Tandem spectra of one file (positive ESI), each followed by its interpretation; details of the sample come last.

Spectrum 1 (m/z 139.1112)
56.9654 (12), 69.0704 (17, C5H9+ loss of C4H6O), 79.0547 (10, C6H7+ loss of C3H8O), 81.0704 (10, C6H9+ loss of C3H6O), 83.0495 (37, C5H7O+ loss of C4H8), 84.9600 (100), 89.0600 (9), 93.0701 (27, C7H9+ loss of C2H6O), 95.0859 (12, C7H11+ loss of C2H4O), 97.0649 (15, C6H9O+ loss of C3H6), 102.9706 (7), 114.0910 (14), 121.1009 (24, C9H13+ loss of H2O), 139.1112 (36, C9H15O+ (precursor))
What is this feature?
The ion is C9H15O+. It comes off at 3.4 min.
Structure candidates for C9H14O [M+H]+, most likely first: 14% Trans,cis-2,6-Nonadienal, CCC=CCCC=CC=O | 5% 7-methyloct-6-en-1-yn-3-ol, C#CC(O)CCC=C(C)C | 5% CC(C)C1C=CC(=O)CC1 | 76% something else

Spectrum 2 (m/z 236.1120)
57.0342 (8, C3H5O+), 57.0704 (13, C4H9+), 84.9599 (8), 101.0599 (31, C5H9O2+), 113.9641 (26), 133.0075 (12), 159.0649 (100, C7H11O4+ loss of C2H7NO2), 172.9436 (7), 174.0840 (9), 191.0589 (15), 207.0309 (8), 212.9838 (9), 218.1097 (10), 219.0546 (10)
Annotation?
[M+NH4]+ of C9H14O6; best candidate, uncertain: triacetin, CC(=O)OCC(COC(C)=O)OC(C)=O. It comes off at 3.4 min.
Structure candidates for C9H14O6 [M+NH4]+, most likely first: 56% triacetin, CC(=O)OCC(COC(C)=O)OC(C)=O | 7% 1,1-diacetyloxypropan-2-yl acetate, CC(=O)OC(C)C(OC(C)=O)OC(C)=O | 37% something else

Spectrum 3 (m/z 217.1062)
55.0549 (7, C4H7+), 57.0706 (6, C4H9+), 69.0705 (100, C5H9+), 73.0654 (4), 83.0496 (10, C5H7O+), 89.0601 (18, C4H9O2+), 101.0601 (7, C5H9O2+), 111.0442 (33, C6H7O2+), 111.1169 (65, C8H15+), 155.0698 (56, C8H11O3+ loss of C2H6O2), 173.0804 (54, C8H13O4+ loss of C2H4O), 176.9843 (7), 199.0961 (7, C10H15O4+ loss of H2O), 217.1058 (46, C10H17O5+ (precursor))
Identity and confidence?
Ion C10H17O5+, likely [M+H]+ of C10H16O5; structure open. It comes off at 3.4 min.
Structure candidates, most likely first: 30% Lactone G (AA-DEG), O=C1CCCCC(=O)OCCOCCO1 as [M+H]+ | 10% bis(2-hydroxyethyl) hexanedioate, O=C(CCCCC(=O)OCCO)OCCO as [M+H-H2O]+ | 3% 6-[2-(2-hydroxyethoxy)ethoxy]-6-oxohexanoic acid, O=C(O)CCCCC(=O)OCCOCCO as [M+H-H2O]+ | 57% something else

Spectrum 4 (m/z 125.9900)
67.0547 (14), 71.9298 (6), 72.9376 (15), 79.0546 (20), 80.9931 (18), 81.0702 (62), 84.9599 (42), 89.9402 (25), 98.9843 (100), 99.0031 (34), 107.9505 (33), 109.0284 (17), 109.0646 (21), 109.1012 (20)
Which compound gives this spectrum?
No confident match or formula. It comes off at 3.4 min.

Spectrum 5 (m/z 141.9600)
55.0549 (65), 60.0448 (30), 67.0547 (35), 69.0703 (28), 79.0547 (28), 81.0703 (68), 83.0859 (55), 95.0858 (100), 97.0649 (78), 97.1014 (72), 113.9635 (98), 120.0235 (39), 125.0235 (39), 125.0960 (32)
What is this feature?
No confident match or formula. It comes off at 3.4 min.

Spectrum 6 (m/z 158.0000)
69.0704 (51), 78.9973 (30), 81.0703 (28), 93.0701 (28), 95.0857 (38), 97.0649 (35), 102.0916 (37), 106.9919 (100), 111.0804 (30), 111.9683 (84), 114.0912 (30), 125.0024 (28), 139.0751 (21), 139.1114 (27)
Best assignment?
No annotation. It comes off at 3.5 min.

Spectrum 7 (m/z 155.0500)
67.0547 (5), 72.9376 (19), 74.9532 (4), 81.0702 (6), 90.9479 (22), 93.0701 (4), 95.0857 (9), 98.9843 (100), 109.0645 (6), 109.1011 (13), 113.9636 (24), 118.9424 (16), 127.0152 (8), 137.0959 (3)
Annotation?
Low-mass fragments fit 81.0702 C6H9+. It comes off at 3.5 min.

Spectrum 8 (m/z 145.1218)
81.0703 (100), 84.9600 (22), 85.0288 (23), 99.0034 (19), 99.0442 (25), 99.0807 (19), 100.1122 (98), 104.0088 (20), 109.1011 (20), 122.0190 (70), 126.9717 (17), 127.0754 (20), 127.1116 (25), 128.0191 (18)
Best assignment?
Ion C8H17O2+, likely [M+H]+ of C8H16O2; structure open. Much of the strong signal is not assigned to this ion. It comes off at 3.5 min.

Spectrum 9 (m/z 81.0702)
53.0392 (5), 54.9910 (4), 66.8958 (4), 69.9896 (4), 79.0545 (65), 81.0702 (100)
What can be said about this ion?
Low-mass fragments fit 79.0545 C6H7+, 53.0392 C4H5+. It comes off at 3.5 min.

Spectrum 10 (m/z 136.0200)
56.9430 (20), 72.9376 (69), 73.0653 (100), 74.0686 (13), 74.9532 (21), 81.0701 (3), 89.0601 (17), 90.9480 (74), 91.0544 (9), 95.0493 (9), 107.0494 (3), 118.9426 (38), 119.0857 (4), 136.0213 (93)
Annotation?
Not annotated. It comes off at 3.5 min.

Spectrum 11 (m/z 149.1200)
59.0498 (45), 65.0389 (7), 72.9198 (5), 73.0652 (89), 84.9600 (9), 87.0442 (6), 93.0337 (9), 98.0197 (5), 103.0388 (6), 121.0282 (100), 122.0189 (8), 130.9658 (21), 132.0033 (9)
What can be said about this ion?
No confident match or formula. It comes off at 3.5 min.

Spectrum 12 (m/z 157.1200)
69.0704 (93, C5H9+ loss of C4H8O2), 78.9974 (30), 81.0702 (43, C6H9+ loss of C3H8O2), 83.0858 (26, C6H11+ loss of C3H6O2), 93.0701 (68, C7H9+ loss of C2H8O2), 95.0857 (43, C7H11+ loss of C2H6O2), 97.0649 (61, C6H9O+ loss of C3H8O), 97.1015 (35, C7H13+ loss of C2H4O2), 106.9919 (82), 111.0804 (85, C7H11O+ loss of C2H6O), 111.9682 (100), 121.1012 (38, C9H13+ loss of 2 H2O), 139.0748 (53), 139.1113 (53, C9H15O+ loss of H2O)
Annotation?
The ion is C9H17O2+. It comes off at 3.5 min.

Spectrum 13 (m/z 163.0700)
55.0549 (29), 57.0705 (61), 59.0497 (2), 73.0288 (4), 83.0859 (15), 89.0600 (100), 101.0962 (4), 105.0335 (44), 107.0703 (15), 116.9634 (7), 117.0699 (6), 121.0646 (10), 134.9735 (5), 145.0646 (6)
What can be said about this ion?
Low-mass fragments fit 107.0703 C4H11O3+, 89.0600 C4H9O2+. Often a marker: 89.0600 (polyethylene glycol unit); isomers are possible. It comes off at 3.6 min.

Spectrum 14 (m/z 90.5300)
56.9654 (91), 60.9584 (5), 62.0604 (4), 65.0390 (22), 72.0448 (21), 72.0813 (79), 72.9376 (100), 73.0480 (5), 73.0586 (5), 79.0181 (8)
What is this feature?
No annotation. It comes off at 3.6 min.

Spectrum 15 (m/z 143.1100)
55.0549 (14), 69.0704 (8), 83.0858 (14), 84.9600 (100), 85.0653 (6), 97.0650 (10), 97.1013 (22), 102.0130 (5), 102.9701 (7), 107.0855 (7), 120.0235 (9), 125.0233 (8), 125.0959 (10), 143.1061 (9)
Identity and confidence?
Unassigned. It comes off at 3.6 min.

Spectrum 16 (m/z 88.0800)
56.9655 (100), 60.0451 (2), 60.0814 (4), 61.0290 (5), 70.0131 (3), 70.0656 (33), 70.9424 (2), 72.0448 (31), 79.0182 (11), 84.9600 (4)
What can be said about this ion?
No confident match or formula. It comes off at 3.6 min.

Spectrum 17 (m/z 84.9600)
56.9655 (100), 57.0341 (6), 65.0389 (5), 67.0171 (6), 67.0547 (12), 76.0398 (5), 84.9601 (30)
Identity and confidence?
Mass differences fit CO to 56.9655. It comes off at 3.6 min.

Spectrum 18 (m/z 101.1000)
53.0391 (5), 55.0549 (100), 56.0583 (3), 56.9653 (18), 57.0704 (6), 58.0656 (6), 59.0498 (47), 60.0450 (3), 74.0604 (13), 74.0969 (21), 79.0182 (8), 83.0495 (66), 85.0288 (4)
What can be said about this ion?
Unassigned. It comes off at 3.6 min.

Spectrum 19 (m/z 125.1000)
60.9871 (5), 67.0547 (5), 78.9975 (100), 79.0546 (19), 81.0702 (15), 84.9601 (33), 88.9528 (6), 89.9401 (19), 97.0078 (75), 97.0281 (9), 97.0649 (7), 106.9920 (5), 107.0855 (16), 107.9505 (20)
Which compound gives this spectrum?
No confident match or formula. It comes off at 3.6 min.

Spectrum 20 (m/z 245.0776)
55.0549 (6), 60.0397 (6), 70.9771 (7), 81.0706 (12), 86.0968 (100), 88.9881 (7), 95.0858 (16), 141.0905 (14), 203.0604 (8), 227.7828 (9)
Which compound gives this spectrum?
Low-mass fragments fit 95.0858 C7H11+, 86.0968 C5H12N+, 81.0706 C6H9+, 55.0549 C4H7+. Often a marker: 86.0968 (leucine or isoleucine immonium); isomers are possible. It comes off at 3.6 min.

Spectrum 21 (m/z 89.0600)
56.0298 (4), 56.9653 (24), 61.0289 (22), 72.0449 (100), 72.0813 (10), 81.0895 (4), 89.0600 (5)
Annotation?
Mass differences fit C2H4 to 61.0289. Low-mass fragments fit 61.0289 C2H5O2+. It comes off at 3.6 min.

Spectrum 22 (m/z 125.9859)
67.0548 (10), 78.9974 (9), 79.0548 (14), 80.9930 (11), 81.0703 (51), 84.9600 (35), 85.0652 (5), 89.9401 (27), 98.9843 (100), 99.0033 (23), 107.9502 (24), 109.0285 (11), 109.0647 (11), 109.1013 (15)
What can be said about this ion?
Not annotated. It comes off at 3.6 min.

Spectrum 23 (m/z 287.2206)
63.0001 (3), 69.0703 (21, C5H9+), 91.0544 (5, C7H7+), 95.0493 (14, C6H7O+), 98.9845 (2), 107.0492 (28, C7H7O+), 111.1167 (21, C8H15+), 119.0853 (100, C9H11+), 124.9993 (4), 135.0800 (26, C9H11O+), 157.0834 (2), 219.0896 (2), 236.8630 (2)
Identity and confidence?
[M+H]+ of C16H30O4, probably 2,2,4-Trimethyl-1,3-pentadienol diisobutyrate, CC(C)C(=O)OCC(C)(C)C(OC(=O)C(C)C)C(C)C. It comes off at 3.6 min.
Structure candidates for C16H30O4 [M+H]+, most likely first: 81% 2,2,4-Trimethyl-1,3-pentadienol diisobutyrate, CC(C)C(=O)OCC(C)(C)C(OC(=O)C(C)C)C(C)C | 19% something else

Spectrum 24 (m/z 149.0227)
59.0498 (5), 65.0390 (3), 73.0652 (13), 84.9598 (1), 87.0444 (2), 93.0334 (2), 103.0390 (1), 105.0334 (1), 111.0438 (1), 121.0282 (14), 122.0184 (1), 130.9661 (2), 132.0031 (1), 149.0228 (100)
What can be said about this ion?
The ion is C8H5O3+. A better scan would help confirm this. It comes off at 3.7 min.

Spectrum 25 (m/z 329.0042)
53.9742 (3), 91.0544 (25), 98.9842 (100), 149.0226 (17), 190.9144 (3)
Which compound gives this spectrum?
Tentative formulas, best first: C12H10O9P+, score 0.84. Assuming C12H10O9P+: main product ions: 149.0226 C8H5O3+, 98.9842 H4O4P+, 91.0544 C7H7+. It comes off at 3.7 min.

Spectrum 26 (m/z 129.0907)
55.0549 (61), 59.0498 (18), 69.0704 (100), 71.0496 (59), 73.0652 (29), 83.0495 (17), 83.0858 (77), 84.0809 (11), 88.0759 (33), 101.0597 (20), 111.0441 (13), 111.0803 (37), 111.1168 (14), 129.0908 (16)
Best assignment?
Mass differences fit H2O to 111.0803, C2H4 to 101.0597, CH2O2 to 83.0858, C2H4O2 to 69.0704. Low-mass fragments fit 111.0803 C7H11O+, 101.0597 C5H9O2+, 88.0759 C4H10NO+, 84.0809 C5H10N+, 83.0858 C6H11+, 83.0495 C5H7O+, 73.0652 C4H9O+, 71.0496 C4H7O+, 69.0704 C5H9+, 59.0498 C3H7O+, 55.0549 C4H7+. It comes off at 3.7 min.

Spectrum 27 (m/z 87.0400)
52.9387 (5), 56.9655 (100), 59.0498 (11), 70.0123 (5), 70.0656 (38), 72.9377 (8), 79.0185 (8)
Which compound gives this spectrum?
Not annotated. It comes off at 3.7 min.

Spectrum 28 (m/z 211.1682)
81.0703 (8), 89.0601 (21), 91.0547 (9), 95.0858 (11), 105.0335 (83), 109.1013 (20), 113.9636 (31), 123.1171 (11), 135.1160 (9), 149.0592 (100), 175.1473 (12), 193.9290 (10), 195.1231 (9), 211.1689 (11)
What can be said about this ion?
Ion C13H23O2+, likely [M+H]+ of C13H22O2; structure open. It comes off at 3.7 min.

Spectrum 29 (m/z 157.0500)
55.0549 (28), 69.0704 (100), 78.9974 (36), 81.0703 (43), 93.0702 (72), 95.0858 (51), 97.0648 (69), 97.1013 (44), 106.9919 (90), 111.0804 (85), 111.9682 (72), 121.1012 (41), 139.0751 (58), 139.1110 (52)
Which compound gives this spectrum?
Low-mass fragments fit 97.0648 C6H9O+, 81.0703 C6H9+, 69.0704 C5H9+, 55.0549 C4H7+. It comes off at 3.7 min.

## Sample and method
Listed for the study as a whole: Bacteria, Fungi
Mass spectrometer: Q Exactive Plus
Study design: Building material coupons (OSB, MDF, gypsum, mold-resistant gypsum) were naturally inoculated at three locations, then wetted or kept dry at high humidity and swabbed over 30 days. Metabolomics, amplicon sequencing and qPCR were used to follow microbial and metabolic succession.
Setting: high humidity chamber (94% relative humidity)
Material: building material coupon swab
Project: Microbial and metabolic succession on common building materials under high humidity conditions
